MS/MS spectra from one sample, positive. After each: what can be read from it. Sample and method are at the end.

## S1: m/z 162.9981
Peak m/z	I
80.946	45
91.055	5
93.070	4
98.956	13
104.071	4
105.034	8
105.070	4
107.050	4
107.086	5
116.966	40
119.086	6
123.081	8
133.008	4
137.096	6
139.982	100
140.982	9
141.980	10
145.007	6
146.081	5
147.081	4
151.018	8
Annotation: Likely inorganic or metal-containing ion. (p = 0.80). tR 98 s.

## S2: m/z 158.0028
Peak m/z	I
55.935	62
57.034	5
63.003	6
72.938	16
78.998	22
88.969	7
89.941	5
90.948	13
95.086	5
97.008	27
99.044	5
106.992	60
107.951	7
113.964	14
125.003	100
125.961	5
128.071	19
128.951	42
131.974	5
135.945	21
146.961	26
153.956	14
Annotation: No confident formula. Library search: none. tR 88 s.

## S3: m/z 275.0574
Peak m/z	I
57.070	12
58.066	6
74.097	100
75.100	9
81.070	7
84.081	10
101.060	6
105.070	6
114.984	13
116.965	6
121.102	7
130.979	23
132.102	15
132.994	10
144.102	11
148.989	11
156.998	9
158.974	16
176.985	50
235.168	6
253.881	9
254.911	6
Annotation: Small ions: 121.102 C9H13+, 101.060 C5H9O2+, 81.070 C6H9+, 74.097 C4H12N+, 58.066 C3H8N+, 57.070 C4H9+. No confident formula. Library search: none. tR 87 s.

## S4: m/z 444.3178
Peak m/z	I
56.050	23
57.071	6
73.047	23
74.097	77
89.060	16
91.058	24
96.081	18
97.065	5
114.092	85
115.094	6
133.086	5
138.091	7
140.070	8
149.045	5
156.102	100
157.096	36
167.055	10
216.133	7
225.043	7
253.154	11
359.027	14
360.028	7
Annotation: Small ions: 156.102 C8H14NO2+, 138.091 C8H12NO+, 114.092 C6H12NO+, 97.065 C6H9O+, 96.081 C6H10N+, 89.060 C4H9O2+, 74.097 C4H12N+, 57.071 C4H9+. Often a marker: 89.060 (polyethylene glycol unit); isomers are possible. No confident formula. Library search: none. tR 98 s.

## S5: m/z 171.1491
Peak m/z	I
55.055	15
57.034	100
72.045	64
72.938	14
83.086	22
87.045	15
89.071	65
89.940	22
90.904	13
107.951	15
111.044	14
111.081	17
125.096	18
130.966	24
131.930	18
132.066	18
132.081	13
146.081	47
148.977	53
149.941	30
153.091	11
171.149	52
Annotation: C9H19N2O+; most likely C9H18N2O as [M+H]+. No structure assigned. tR 86 s.

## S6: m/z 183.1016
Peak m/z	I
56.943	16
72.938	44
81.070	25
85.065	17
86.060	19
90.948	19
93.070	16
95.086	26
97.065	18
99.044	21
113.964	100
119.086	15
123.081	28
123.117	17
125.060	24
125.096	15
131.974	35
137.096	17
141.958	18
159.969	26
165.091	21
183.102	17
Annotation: C10H15O3+; most likely C10H14O3 as [M+H]+. No structure assigned. (p = 0.73). tR 87 s.
Peaks: 81.070: C6H9+; 85.065: C5H9O+ (C5H6O2 lost); 93.070: C7H9+ (C3H6O3 lost); 95.086: C7H11+ (C3H4O3 lost); 97.065: C6H9O+ (C4H6O2 lost); 99.044: C5H7O2+ (C5H8O lost); 119.086: C9H11+ (CH2O2 + H2O lost); 123.081: C8H11O+ (C2H4O2 lost); 125.060: C7H9O2+ (C3H6O lost); 125.096: C8H13O+ (C2H2O2 lost); 137.096: C9H13O+ (CH2O2 lost); 165.091: C10H13O2+ (H2O lost); 183.102: precursor

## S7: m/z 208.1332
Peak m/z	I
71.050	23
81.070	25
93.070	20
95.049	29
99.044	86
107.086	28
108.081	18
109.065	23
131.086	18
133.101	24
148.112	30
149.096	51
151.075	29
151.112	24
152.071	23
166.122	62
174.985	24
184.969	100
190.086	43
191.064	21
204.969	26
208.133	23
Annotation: Tentative composition C12H18NO2+. (p = 0.84). tR 93 s.
Peaks: 71.050: C4H7O+; 81.070: C6H9+; 93.070: C7H9+; 95.049: C6H7O+; 99.044: C5H7O2+; 107.086: C8H11+; 108.081: C7H10N+; 109.065: C7H9O+ (C5H9NO lost); 131.086: C10H11+ (C2H7NO2 lost); 133.101: C10H13+ (C2H5NO2 lost); 148.112: C10H14N+ (C2H4O2 lost); 149.096: C10H13O+ (C2H5NO lost); 151.075: C9H11O2+ (C3H7N lost); 151.112: C10H15O+ (C2H3NO lost); 152.071: C8H10NO2+ (C4H8 lost); 166.122: C10H16NO+ (C2H2O lost); 208.133: precursor

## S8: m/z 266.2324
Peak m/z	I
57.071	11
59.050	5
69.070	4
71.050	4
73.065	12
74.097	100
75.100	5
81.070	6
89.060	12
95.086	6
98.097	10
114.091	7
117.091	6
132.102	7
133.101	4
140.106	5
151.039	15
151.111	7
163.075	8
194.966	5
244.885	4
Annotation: Small ions: 74.097 C4H12N+, 57.071 C4H9+. No confident formula. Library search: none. tR 98 s.

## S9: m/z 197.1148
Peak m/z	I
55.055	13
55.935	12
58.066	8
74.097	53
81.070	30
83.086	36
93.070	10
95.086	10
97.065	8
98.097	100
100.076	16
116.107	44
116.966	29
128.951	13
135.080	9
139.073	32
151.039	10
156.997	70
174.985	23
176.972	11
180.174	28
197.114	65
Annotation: Small ions: 116.107 C6H14NO+, 83.086 C6H11+, 74.097 C4H12N+, 58.066 C3H8N+. No confident formula. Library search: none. tR 88 s.

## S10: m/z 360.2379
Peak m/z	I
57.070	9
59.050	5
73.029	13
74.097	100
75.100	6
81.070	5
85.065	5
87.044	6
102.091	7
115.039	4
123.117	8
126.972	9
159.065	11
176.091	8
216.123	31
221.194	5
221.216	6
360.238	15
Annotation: Tentative composition C18H34NO6+. This scan alone may not settle the call. (p = 0.80). tR 95 s.
Peaks: 57.070: C4H9+; 59.050: C3H7O+; 73.029: C3H5O2+; 74.097: C4H12N+; 81.070: C6H9+; 85.065: C5H9O+; 87.044: C4H7O2+; 102.091: C5H12NO+; 115.039: C5H7O3+; 123.117: C9H15+; 159.065: C7H11O4+; 216.123: C10H18NO4+; 360.238: precursor

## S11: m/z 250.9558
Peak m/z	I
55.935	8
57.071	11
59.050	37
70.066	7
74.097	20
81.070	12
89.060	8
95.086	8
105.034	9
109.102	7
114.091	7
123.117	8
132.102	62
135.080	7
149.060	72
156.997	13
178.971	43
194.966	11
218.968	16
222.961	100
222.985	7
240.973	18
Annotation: Likely inorganic or metal-containing ion. This scan alone may not settle the call. (p = 0.78). tR 87 s.

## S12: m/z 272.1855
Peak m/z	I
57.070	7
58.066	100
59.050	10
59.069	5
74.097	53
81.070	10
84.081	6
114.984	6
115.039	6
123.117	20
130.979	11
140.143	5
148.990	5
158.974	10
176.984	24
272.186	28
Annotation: C14H26NO4+; most likely C14H25NO4 as [M+H]+. No structure assigned. (p = 0.84). tR 89 s.
Ranked candidates for C14H25NO4 [M+H]+: CC1(C)CC(OC(=O)CCCC(=O)O)CC(C)(C)N1 41%; COC(=O)CCC(=O)OC1CC(C)(C)NC(C)(C)C1 19%; CC(CC(=O)OC1CC(C)(C)NC(C)(C)C1)C(=O)O 4%; none of these 36%
Peaks: 57.070: C4H9+; 58.066: C3H8N+; 59.050: C3H7O+; 74.097: C4H12N+; 81.070: C6H9+; 84.081: C5H10N+; 115.039: C5H7O3+; 123.117: C9H15+; 140.143: C9H18N+; 272.186: precursor

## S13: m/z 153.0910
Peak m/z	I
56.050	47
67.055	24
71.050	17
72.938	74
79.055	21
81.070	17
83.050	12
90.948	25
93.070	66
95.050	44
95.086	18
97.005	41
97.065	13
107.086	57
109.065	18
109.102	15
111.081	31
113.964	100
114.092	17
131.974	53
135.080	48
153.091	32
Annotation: The ion is C9H13O2+. (p = 0.99). tR 97 s.
Peaks: 67.055: C5H7+ (C4H6O2 lost); 71.050: C4H7O+ (C5H6O lost); 79.055: C6H7+ (C3H6O2 lost); 81.070: C6H9+ (C3H4O2 lost); 83.050: C5H7O+ (C4H6O lost); 93.070: C7H9+ (C2H4O2 lost); 95.050: C6H7O+ (C3H6O lost); 95.086: C7H11+ (C2H2O2 lost); 97.065: C6H9O+ (C3H4O lost); 107.086: C8H11+ (CH2O2 lost); 109.065: C7H9O+ (C2H4O lost); 109.102: C8H13+ (CO2 lost); 111.081: C7H11O+ (C2H2O lost); 135.080: C9H11O+ (H2O lost); 153.091: precursor

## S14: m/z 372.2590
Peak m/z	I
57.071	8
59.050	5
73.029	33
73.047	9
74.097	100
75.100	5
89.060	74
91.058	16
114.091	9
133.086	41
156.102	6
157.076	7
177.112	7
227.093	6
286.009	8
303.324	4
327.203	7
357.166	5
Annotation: The ion is C16H38NO8+. This scan alone may not settle the call. (p = 0.97). tR 95 s.
Peaks: 57.071: C4H9+; 59.050: C3H7O+; 73.029: C3H5O2+; 89.060: C4H9O2+; 133.086: C6H13O3+; 156.102: C8H14NO2+; 177.112: C8H17O4+; 327.203: C14H31O8+ (C2H7N lost)

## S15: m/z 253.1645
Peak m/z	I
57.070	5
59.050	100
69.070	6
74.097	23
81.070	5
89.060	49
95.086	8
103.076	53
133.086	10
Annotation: [M+H]+ of C11H24O6, probably 2,5,8,11,14-Pentaoxahexadecan-16-ol, COCCOCCOCCOCCOCCO. (p = 0.87). tR 93 s.
Ranked candidates for C11H24O6 [M+H]+: 2,5,8,11,14-Pentaoxahexadecan-16-ol, COCCOCCOCCOCCOCCO 87%; none of these 13%
Peaks: 57.070: C4H9+; 59.050: C3H7O+; 69.070: C5H9+; 81.070: C6H9+; 89.060: C4H9O2+; 95.086: C7H11+; 103.076: C5H11O2+; 133.086: C6H13O3+

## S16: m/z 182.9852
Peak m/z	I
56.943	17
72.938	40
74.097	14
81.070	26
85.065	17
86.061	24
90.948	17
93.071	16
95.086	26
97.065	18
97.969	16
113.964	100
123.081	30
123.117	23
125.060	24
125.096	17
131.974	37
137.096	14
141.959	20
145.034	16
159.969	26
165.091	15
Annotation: Likely iron adduct ion: FeC5H7N2O2+. This scan alone may not settle the call. (p = 0.92). tR 89 s.

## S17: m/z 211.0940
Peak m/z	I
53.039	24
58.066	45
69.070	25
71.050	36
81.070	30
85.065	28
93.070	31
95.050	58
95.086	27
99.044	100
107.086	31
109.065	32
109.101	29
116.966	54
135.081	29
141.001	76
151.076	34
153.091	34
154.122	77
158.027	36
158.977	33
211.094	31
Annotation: Small ions: 109.101 C8H13+, 99.044 C5H7O2+, 95.086 C7H11+, 85.065 C5H9O+, 81.070 C6H9+, 71.050 C4H7O+, 69.070 C5H9+. No confident formula. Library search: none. tR 85 s.

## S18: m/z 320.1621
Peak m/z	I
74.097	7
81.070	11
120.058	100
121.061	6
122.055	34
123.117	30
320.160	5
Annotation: Small ions: 123.117 C9H15+, 81.070 C6H9+, 74.097 C4H12N+. No confident formula. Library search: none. tR 91 s.

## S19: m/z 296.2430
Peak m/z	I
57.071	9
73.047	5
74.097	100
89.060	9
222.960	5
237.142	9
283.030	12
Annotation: Tentative composition C14H34NO5+. This ion alone may not settle the call. (p = 0.64). tR 99 s.
Peaks: 57.071: C4H9+; 74.097: C4H12N+; 89.060: C4H9O2+

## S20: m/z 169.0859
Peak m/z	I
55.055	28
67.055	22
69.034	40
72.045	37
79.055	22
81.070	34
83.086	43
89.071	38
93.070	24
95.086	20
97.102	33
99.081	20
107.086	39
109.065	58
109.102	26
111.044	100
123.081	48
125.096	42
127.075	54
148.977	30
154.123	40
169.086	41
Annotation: C9H13O3+; most likely C9H12O3 as [M+H]+. No structure assigned. (p = 0.88). tR 99 s.
Peaks: 55.055: C4H7+; 67.055: C5H7+; 69.034: C4H5O+; 79.055: C6H7+ (C3H6O3 lost); 81.070: C6H9+ (C3H4O3 lost); 83.086: C6H11+ (C3H2O3 lost); 93.070: C7H9+ (C2H4O3 lost); 95.086: C7H11+ (C2H2O3 lost); 97.102: C7H13+ (C2O3 lost); 99.081: C6H11O+ (C3H2O2 lost); 107.086: C8H11+ (CH2O3 lost); 109.065: C7H9O+ (C2H4O2 lost); 111.044: C6H7O2+ (C3H6O lost); 123.081: C8H11O+ (CH2O2 lost); 125.096: C8H13O+ (CO2 lost); 127.075: C7H11O2+ (C2H2O lost); 169.086: precursor

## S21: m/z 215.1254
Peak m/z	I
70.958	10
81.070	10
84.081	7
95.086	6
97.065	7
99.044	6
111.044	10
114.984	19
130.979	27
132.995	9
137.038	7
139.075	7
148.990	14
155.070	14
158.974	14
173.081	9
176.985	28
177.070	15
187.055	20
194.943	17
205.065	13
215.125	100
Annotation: Small ions: 84.081 C5H10N+. Often a marker: 84.081 (lysine or pipecolate immonium); isomers are possible. No confident formula. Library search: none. tR 89 s.

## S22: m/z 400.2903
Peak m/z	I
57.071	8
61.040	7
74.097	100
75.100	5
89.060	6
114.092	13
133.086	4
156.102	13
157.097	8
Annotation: Tentative composition C18H42NO8+. This spectrum alone may not be enough to confirm it. (p = 0.67). tR 94 s.
Peaks: 57.071: C4H9+; 89.060: C4H9O2+; 133.086: C6H13O3+; 156.102: C8H14NO2+

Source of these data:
Source given for the study: environmental samples
Acquired on: Q Exactive HF
Preparation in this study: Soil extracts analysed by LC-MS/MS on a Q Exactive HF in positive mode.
Material: forest soil
Setting: forest
Method: positive mode LC-MS/MS, Q Exactive HF
Data set: Tuebingen Forest Soil Meta-Metabolome
